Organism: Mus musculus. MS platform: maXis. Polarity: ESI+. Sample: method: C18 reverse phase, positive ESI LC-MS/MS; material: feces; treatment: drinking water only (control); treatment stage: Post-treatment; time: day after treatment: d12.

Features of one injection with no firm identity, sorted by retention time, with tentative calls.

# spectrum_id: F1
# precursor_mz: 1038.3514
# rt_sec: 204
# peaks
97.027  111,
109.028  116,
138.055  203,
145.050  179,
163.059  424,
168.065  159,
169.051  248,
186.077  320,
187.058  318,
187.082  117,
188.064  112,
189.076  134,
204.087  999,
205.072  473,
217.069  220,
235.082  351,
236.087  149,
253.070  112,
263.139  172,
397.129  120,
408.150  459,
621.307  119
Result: Fragments with one fitting formula: 145.050 C6H9O4+, 138.055 C7H8NO2+.

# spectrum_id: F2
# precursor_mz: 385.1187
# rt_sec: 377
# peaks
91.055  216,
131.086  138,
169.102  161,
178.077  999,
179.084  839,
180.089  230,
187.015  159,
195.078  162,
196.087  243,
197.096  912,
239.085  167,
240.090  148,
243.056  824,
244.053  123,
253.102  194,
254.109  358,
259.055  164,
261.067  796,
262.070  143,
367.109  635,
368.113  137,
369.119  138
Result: Mass differences fit H2O to 367.109. Fragments with one fitting formula: 169.102 C13H13+, 131.086 C10H11+, 91.055 C7H7+. Often a marker: 91.055 (benzyl or tropylium); isomers are possible. Candidate ion formulas, none certain: C18H22N2NaO4S+ 0.21.

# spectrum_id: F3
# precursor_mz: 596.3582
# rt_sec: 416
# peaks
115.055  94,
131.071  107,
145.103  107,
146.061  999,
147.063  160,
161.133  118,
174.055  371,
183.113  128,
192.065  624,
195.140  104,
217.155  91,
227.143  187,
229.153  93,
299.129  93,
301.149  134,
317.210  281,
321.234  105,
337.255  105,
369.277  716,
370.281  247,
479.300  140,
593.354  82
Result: Best ion formula, uncertain: C35H50NO7+.
Assigned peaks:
- m/z 131.071 C6H11O3+
- m/z 146.061 C9H8NO+
- m/z 161.133 C12H17+
- m/z 174.055 C10H8NO2+
- m/z 192.065 C10H10NO3+
- m/z 227.143 C16H19O+
- m/z 299.129 C18H19O4+
- m/z 317.210 C20H29O3+
- m/z 369.277 C25H37O2+
- m/z 479.300 C27H43O7+

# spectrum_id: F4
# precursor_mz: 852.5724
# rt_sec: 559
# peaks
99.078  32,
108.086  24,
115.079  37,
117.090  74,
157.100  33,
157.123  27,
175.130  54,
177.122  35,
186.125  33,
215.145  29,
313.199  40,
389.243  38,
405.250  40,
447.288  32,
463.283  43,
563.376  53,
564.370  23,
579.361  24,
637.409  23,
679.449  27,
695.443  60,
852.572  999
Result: Fragments with one fitting formula: 157.123 C9H17O2+, 157.100 C12H13+.

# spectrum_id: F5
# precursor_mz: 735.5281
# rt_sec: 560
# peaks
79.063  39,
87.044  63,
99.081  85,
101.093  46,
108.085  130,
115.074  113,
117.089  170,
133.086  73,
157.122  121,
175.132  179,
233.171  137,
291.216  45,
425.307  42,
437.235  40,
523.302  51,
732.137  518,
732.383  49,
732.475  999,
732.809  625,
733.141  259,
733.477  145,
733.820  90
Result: Fragments with one fitting formula: 133.086 C6H13O3+, 99.081 C6H11O+, 87.044 C4H7O2+.

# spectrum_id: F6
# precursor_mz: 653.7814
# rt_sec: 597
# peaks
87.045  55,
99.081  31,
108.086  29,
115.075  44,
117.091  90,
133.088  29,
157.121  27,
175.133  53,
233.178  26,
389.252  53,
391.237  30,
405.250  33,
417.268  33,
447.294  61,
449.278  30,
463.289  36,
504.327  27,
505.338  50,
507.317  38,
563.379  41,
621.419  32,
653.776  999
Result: Fragments with one fitting formula: 117.091 C6H13O2+, 115.075 C6H11O2+, 99.081 C6H11O+, 87.045 C4H7O2+.

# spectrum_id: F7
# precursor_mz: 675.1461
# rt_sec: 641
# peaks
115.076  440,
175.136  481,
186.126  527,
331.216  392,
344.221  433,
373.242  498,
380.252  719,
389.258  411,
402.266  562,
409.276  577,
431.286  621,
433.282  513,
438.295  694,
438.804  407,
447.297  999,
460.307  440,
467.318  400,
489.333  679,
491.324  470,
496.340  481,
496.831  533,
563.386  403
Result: Fragments with one fitting formula: 115.076 C6H11O2+.

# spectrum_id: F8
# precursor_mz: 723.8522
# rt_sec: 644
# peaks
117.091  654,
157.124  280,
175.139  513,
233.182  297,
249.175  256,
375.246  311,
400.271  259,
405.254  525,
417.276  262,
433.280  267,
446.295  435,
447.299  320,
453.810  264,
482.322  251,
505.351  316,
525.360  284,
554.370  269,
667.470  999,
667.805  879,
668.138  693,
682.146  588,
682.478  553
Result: Fragments with one fitting formula: 117.091 C6H13O2+.
